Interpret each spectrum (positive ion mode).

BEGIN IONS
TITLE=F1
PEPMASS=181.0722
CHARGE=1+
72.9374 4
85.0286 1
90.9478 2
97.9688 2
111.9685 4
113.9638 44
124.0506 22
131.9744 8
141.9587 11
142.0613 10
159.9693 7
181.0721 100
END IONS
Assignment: The ion is C7H9N4O2+. RT 0.9 min.

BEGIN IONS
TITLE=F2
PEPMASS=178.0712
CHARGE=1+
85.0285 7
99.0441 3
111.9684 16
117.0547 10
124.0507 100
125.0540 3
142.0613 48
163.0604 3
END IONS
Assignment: Tentative composition C6H12NO5+. Some main peaks are unassigned, so the spectrum may be mixed. RT 0.9 min.

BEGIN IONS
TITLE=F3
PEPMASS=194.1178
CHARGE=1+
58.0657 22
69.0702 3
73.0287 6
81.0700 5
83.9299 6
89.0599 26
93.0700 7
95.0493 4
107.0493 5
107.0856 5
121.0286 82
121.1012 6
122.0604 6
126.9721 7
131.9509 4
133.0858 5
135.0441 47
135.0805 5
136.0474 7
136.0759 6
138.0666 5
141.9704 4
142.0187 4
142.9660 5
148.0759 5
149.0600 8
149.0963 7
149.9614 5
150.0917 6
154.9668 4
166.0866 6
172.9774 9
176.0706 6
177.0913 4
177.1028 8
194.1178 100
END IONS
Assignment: Tentative composition C11H16NO2+. RT 0.9 min.
Peak assignments: 58.0657 C3H8N+; 69.0702 C5H9+; 73.0287 C3H5O2+; 81.0700 C6H9+; 93.0700 C7H9+; 95.0493 C6H7O+ loss of C5H9NO; 107.0493 C7H7O+ loss of C4H9NO; 107.0856 C8H11+ loss of C3H5NO2; 121.0286 C7H5O2+ loss of C4H11N; 121.1012 C9H13+ loss of C2H3NO2; 122.0604 C7H8NO+ loss of C4H8O; 135.0441 C8H7O2+ loss of C3H9N; 135.0805 C9H11O+ loss of C2H5NO; 136.0759 C8H10NO+ loss of C3H6O; 148.0759 C9H10NO+ loss of C2H6O; 149.0600 C9H9O2+ loss of C2H7N; 149.0963 C10H13O+ loss of CH3NO; 150.0917 C9H12NO+ loss of C2H4O; 166.0866 C9H12NO2+ loss of C2H4; 177.0913 C11H13O2+ loss of NH3; 194.1178 C11H16NO2+ (precursor)
Chance of each structure for C11H15NO2 [M+H]+: 0.07 3-(dimethylamino)-1-(4-hydroxyphenyl)propan-1-one, CN(C)CCC(=O)c1ccc(O)cc1; 0.05 3,4-Methylenedioxy-N-methylamphetamine (MDMA), CNC(C)Cc1ccc2c(c1)OCO2; 0.88 none of these

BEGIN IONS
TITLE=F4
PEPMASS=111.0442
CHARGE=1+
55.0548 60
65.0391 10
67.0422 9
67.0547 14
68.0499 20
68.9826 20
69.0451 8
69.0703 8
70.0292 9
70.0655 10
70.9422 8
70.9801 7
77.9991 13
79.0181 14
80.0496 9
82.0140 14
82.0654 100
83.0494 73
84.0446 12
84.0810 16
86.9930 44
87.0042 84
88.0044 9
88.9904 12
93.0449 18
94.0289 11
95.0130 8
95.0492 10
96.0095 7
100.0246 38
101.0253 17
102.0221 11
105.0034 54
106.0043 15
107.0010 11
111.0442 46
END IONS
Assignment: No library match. No formula scored well. Neutral losses: CO to 83.0494, CH4O to 79.0181, CO2 to 67.0547. Small ions: 95.0492 C6H7O+, 95.0130 C5H3O2+, 83.0494 C5H7O+, 79.0181 C5H3O+, 70.0292 C3H4NO+, 69.0451 C3H5N2+, 67.0547 C5H7+, 65.0391 C5H5+, 55.0548 C4H7+. RT 0.9 min.

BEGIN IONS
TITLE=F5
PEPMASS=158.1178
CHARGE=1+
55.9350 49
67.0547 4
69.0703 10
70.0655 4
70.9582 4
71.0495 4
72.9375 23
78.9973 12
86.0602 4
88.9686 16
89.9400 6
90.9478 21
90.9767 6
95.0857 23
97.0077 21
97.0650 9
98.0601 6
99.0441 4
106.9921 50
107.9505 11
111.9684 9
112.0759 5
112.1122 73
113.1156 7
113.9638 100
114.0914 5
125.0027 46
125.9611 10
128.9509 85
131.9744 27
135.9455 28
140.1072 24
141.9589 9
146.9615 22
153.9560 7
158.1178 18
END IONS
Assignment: Ion C8H16NO2+, likely [M+H]+ of C8H15NO2; structure open. Some main peaks are unassigned, so the spectrum may be mixed. RT 0.9 min.

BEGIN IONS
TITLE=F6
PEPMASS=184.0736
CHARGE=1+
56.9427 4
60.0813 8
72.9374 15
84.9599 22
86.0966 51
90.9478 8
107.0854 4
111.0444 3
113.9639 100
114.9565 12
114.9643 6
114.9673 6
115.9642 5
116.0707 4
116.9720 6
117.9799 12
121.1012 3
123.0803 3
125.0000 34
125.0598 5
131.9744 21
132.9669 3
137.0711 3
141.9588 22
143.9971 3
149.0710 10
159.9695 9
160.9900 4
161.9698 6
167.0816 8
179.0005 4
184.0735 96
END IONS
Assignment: The ion is C5H15NO4P+. Some main peaks are unassigned, so the spectrum may be mixed. RT 1.0 min.

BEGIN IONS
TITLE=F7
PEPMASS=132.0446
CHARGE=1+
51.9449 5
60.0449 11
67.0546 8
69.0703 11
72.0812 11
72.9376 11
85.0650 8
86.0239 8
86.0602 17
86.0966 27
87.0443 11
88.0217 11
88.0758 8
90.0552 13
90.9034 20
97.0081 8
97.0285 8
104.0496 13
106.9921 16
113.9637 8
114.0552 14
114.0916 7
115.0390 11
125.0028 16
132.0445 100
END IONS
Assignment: Tentative composition C8H6NO+. Another ion of the same compound would help confirm this. Some main peaks are unassigned, so the spectrum may be mixed. RT 1.0 min.

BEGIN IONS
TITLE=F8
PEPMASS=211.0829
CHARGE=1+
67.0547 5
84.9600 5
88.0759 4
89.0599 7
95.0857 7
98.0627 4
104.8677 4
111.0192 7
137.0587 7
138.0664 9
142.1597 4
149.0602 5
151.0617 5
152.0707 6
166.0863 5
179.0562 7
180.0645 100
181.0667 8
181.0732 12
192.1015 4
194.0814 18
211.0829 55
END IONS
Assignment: Ion C8H11N4O3+, likely [M+H]+ of C8H10N4O3; structure open. Class: Imidazopyrimidines. RT 1.0 min.
Peak assignments: 67.0547 C5H7+; 89.0599 C4H9O2+; 111.0192 C4H3N2O2+; 138.0664 C6H8N3O+ loss of C2H3NO2; 151.0617 C6H7N4O+ loss of C2H4O2; 179.0562 C7H7N4O2+ loss of CH4O; 180.0645 C7H8N4O2+•; 181.0732 C7H9N4O2+ loss of CH2O; 211.0829 C8H11N4O3+ (precursor)
Chance of each structure for C8H10N4O3 [M+H]+: 0.13 COn1c(=O)c2c(ncn2C)n(C)c1=O (in silico); 0.04 1-methoxy-3,8-dimethyl-7H-purine-2,6-dione, COn1c(=O)c2[nH]c(C)nc2n(C)c1=O; 0.04 6-methoxy-1,4-dimethylpyrazolo[4,5-d]pyrimidine-5,7-dione, COn1c(=O)c2c(cnn2C)n(C)c1=O; 0.03 5-methoxy-1,7-dimethylpyrazolo[5,4-d]pyrimidine-4,6-dione, COn1c(=O)c2cnn(C)c2n(C)c1=O; 0.03 COn1cnc2c1c(=O)n(C)c(=O)n2C (in silico); 0.73 none of these

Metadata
Sample origin: Homo sapiens
Acquired on: Q Exactive
Material: human milk
